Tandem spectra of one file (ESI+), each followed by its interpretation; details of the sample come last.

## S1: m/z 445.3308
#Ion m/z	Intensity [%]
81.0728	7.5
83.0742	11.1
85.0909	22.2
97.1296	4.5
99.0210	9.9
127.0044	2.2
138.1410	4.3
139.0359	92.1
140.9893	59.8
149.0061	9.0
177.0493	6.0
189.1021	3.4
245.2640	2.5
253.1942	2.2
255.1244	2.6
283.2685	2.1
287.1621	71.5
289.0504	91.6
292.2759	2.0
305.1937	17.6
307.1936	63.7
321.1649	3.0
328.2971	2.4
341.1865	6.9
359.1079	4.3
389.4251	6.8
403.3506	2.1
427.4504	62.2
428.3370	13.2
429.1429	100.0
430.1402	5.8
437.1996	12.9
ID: Best ion formula, uncertain: C28H45O4+. This scan alone may not settle the call. Much of the strong signal is not assigned to this ion. RT 2681 s.

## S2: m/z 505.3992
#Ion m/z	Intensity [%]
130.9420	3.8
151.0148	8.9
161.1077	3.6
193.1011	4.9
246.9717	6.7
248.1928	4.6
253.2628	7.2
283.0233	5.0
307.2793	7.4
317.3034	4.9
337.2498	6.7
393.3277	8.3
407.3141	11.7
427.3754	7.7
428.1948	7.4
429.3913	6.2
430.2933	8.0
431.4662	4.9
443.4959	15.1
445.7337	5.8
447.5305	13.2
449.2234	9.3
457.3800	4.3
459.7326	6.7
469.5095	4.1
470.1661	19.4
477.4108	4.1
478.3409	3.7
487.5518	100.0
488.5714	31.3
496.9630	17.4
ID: Best ion formula, uncertain: C30H53N2O4+. This scan alone may not settle the call. RT 2683 s.

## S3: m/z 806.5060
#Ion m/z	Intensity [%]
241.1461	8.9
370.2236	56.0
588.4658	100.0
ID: Likely formula C48H69N3O6 ([M+Na]+, ion C48H69N3NaO6+). This scan alone may not settle the call. Confidence 0.75. RT 2736 s.
Candidates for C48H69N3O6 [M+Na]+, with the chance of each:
Irganox 3114, CC(C)(C)c1cc(Cn2c(=O)n(Cc3cc(C(C)(C)C)c(O)c(C(C)(C)C)c3)c(=O)n(Cc3cc(C(C)(C)C)c(O)c(C(C)(C)C)c3)c2=O)cc(C(C)(C)C)c1O (0.30)
not listed (0.70)

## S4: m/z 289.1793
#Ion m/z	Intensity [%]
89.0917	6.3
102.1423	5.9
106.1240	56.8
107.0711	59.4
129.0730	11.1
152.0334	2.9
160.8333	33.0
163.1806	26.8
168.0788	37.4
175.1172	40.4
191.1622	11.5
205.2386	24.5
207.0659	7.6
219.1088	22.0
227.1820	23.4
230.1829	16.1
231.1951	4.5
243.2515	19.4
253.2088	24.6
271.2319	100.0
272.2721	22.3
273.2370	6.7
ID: Best ion formula, uncertain: C18H25O3+. This scan alone may not settle the call. Much of the strong signal is not assigned to this ion. RT 2726 s.

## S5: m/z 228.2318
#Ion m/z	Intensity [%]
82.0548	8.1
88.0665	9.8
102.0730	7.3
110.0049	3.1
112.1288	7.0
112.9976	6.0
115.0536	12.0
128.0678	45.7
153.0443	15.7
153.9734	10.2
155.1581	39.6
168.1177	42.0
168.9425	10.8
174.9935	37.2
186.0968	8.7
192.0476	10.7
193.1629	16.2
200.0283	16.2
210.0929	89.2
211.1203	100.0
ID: Best ion formula, uncertain: C14H30NO+. This scan alone may not settle the call. Much of the strong signal is not assigned to this ion. RT 2694 s.

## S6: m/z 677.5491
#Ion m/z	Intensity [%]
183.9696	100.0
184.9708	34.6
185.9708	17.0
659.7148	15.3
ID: Likely inorganic or metal-containing ion. Confidence 0.80. RT 2667 s.

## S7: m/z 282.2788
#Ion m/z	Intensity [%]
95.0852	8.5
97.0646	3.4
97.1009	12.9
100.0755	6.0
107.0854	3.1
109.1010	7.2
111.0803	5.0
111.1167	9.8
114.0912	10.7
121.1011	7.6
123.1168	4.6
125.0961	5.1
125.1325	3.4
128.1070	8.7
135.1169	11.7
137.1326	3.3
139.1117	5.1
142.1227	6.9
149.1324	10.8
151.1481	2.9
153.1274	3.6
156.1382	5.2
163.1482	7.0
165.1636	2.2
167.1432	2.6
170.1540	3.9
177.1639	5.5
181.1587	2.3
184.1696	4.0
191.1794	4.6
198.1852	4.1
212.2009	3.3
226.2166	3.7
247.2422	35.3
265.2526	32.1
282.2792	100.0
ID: A weak lead: FA 18:1 amide, C18H35NO, [M+H]+. Confidence 0.61. RT 2683 s.
Peaks:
282.2792: precursor
265.2526: C18H33O+ (loss of NH3)
247.2422: C18H31+ (loss of H2O + NH3)
226.2166: C14H28NO+ (loss of C4H8)
212.2009: C13H26NO+ (loss of C5H10)
198.1852: C12H24NO+ (loss of C6H12)
184.1696: C11H22NO+ (loss of C7H14)
181.1587: C12H21O+
170.1540: C10H20NO+
167.1432: C11H19O+
165.1636: C12H21+
156.1382: C9H18NO+
153.1274: C10H17O+
151.1481: C11H19+
149.1324: C11H17+
142.1227: C8H16NO+
139.1117: C9H15O+
137.1326: C10H17+
135.1169: C10H15+
128.1070: C7H14NO+
125.1325: C9H17+
125.0961: C8H13O+
123.1168: C9H15+
121.1011: C9H13+
114.0912: C6H12NO+
111.1167: C8H15+
111.0803: C7H11O+
109.1010: C8H13+
107.0854: C8H11+
100.0755: C5H10NO+
97.1009: C7H13+
97.0646: C6H9O+
95.0852: C7H11+

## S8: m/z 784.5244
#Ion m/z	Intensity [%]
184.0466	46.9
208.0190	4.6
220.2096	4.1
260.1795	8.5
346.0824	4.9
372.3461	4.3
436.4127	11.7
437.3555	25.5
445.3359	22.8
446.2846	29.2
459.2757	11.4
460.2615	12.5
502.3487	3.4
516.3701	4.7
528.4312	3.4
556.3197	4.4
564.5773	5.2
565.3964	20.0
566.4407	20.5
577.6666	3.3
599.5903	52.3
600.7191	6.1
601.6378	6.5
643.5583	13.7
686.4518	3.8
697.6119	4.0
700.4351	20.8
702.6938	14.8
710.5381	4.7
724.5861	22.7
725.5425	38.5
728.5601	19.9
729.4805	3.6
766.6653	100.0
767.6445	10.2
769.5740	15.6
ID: Best ion formula, uncertain: C48H70N3O6+. This ion alone may not settle the call. Much of the strong signal is not assigned to this ion. RT 2741 s.

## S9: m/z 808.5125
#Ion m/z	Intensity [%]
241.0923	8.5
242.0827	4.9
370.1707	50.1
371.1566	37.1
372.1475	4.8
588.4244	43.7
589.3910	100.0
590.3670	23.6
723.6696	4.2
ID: Best ion formula, uncertain: C48H69N3NaO6+. The selected precursor is its M+2 isotope peak. Confidence 0.55. RT 2745 s.

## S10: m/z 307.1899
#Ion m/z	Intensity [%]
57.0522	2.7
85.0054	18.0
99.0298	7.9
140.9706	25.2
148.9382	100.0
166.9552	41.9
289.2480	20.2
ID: The ion is C18H27O4+. This scan alone may not settle the call. Much of the strong signal is not assigned to this ion. RT 2706 s.

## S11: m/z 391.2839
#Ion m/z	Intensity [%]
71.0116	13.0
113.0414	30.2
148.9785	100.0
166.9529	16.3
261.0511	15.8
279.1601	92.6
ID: Best ion formula, uncertain: C24H39O4+. This scan alone may not settle the call. Much of the strong signal is not assigned to this ion. RT 2691 s.

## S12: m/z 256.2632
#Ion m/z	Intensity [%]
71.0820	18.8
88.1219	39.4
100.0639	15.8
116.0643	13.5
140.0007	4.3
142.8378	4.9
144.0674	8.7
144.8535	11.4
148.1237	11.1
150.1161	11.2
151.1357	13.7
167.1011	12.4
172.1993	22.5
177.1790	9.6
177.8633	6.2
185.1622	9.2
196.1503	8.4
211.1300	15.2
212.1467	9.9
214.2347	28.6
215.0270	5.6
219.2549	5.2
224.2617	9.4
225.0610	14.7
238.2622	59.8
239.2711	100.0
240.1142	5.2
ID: Best ion formula, uncertain: C16H34NO+. Much of the strong signal is not assigned to this ion. RT 2685 s.

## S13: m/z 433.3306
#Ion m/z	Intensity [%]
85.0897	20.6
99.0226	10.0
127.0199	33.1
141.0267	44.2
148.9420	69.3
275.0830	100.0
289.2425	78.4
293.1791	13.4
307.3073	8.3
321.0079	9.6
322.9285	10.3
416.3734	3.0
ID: Best ion formula, uncertain: C27H45O4+. This scan alone may not settle the call. Much of the strong signal is not assigned to this ion. RT 2719 s.

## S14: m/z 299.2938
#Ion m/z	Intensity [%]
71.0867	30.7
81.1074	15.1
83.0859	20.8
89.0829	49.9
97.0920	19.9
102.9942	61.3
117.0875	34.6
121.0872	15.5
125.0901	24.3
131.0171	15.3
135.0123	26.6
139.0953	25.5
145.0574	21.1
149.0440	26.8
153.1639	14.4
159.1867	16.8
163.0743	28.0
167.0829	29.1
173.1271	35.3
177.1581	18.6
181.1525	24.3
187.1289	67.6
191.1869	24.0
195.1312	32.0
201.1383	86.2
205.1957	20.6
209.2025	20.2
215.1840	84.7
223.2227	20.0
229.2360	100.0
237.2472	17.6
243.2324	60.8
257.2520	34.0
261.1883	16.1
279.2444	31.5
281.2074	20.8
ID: Best ion formula, uncertain: C19H39O2+. Much of the strong signal is not assigned to this ion. RT 2720 s.

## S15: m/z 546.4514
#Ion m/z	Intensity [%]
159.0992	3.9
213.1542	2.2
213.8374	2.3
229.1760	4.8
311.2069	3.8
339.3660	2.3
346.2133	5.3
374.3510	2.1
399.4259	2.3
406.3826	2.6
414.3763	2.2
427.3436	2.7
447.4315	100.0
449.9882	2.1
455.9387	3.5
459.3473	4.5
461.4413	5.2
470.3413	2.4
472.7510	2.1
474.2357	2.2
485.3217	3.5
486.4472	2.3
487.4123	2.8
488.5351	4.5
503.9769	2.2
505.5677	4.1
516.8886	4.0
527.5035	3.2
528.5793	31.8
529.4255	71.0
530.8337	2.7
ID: Best ion formula, uncertain: C34H60NO4+. RT 2715 s.

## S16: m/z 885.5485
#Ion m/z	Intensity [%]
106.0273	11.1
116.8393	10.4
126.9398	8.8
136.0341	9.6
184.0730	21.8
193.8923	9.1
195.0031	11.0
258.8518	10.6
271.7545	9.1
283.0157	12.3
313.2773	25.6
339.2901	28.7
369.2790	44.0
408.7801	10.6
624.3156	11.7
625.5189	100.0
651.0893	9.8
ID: Probably PI 38:5, C47H81O13P, as [M+H]+. Confidence 0.72. RT 2702 s.
Peaks:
369.2790: C25H37O2+
339.2901: C21H39O3+
283.0157: C15H8O4P+
184.0730: C9H12O4+•

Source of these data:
Organism or sample type: Homo sapiens
Acquired on: LTQ Orbitrap Velos
Study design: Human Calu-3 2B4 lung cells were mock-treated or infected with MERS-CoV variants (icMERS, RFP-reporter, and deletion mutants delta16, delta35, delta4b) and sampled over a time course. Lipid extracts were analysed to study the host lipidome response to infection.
Run details: method: lipidomics, positive mode; time: 12 hours; material: Calu-3 2B4 cells; treatment: MERS-CoV expressing RFP infection
Project: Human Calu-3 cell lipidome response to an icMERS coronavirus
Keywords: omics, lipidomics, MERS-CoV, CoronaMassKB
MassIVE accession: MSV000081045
